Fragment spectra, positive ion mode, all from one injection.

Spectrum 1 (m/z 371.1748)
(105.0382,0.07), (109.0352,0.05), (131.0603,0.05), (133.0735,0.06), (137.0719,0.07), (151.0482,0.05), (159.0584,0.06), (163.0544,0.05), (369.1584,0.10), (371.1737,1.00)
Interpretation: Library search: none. No formula scored well. Observed at 63 s.

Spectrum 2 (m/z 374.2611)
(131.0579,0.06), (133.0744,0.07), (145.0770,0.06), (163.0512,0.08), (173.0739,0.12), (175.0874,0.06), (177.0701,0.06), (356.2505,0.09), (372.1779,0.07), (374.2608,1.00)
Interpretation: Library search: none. No formula scored well. Neutral losses: H2O to 356.2505. Observed at 58 s.

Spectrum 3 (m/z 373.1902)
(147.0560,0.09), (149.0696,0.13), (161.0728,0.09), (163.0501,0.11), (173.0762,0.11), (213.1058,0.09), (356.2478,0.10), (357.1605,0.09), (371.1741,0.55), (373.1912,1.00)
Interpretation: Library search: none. No formula scored well. Observed at 57 s.

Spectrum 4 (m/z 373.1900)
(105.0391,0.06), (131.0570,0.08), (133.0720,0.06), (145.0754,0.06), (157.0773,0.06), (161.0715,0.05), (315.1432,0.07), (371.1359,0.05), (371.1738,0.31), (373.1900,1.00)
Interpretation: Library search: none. No formula scored well. Observed at 55 s.

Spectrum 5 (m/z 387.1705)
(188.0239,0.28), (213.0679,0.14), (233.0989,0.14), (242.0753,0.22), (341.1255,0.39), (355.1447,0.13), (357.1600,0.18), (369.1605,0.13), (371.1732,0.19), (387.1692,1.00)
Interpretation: Reads as metal adduct ion. Confidence 0.62. Observed at 56 s.

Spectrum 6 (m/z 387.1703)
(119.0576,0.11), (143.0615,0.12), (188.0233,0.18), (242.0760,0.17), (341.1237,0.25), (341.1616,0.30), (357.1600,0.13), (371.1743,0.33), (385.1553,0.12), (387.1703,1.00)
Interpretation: Tentative composition C24H23N2O3+. Another ion of the same compound would help confirm this. Observed at 61 s.

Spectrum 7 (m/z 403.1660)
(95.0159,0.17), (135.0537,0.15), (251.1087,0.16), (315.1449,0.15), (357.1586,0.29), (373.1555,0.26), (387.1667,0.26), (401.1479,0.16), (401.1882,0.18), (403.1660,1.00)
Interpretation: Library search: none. No formula scored well. Neutral losses: CH2O to 373.1555. Observed at 71 s.

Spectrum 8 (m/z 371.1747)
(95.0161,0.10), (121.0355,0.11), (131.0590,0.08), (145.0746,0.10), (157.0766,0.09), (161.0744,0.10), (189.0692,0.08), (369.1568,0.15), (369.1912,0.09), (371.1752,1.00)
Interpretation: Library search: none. No formula scored well. Observed at 69 s.

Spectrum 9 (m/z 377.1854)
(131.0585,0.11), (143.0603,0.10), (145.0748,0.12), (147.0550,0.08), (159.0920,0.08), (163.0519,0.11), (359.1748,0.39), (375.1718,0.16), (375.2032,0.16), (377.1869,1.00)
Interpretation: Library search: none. No formula scored well. Neutral losses: H2O to 359.1748. Low-mass fragments fit 143.0603 C9H7N2+. Observed at 66 s.

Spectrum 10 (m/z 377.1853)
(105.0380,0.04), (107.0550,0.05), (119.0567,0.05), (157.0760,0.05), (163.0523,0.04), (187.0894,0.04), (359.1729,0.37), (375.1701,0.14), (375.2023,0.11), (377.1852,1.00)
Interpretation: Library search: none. No formula scored well. Neutral losses: H2O to 359.1729. Observed at 64 s.

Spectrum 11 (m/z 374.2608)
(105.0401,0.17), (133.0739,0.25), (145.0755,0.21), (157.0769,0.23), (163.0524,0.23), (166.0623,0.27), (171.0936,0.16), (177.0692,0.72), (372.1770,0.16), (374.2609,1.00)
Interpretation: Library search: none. No formula scored well. Observed at 74 s.

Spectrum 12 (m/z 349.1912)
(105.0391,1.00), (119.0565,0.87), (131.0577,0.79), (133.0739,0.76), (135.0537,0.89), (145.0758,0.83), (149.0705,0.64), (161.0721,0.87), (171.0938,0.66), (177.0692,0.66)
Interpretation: Tentative composition C22H25N2O2+. Another ion of the same compound would help confirm this. Much of the strong signal is not assigned to this ion. Observed at 66 s.

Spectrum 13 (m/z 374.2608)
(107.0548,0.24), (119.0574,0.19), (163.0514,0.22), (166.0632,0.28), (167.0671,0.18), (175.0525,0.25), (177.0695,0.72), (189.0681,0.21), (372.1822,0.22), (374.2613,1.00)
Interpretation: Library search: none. No formula scored well. Observed at 76 s.

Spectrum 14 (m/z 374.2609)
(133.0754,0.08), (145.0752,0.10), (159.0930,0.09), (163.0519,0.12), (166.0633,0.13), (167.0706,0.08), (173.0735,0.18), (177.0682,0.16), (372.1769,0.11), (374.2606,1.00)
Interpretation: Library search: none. No formula scored well. Low-mass fragments fit 167.0706 C9H11O3+. Observed at 60 s.

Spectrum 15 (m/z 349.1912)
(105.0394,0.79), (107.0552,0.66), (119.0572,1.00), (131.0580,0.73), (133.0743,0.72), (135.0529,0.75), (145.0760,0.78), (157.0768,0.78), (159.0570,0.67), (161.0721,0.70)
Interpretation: Tentative composition C22H25N2O2+. Another ion of the same compound would help confirm this. Much of the strong signal is not assigned to this ion. Observed at 68 s.

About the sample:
Sample origin: Sarcophyton glaucum
MS platform: maXis
Study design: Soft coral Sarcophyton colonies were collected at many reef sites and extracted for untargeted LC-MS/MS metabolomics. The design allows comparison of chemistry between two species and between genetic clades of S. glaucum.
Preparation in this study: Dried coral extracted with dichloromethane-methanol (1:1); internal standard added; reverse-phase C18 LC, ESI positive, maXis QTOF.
This injection: material: soft coral tissue, dried; extract: dichloromethane-methanol (1:1); method: C18 reverse phase, ESI positive, maXis; latitude and longitude as deposited: 7.54 N, 134.47 E; genotype: clade D
Study: Sarcophyton coral samples from Palau
Keywords: coral
MassIVE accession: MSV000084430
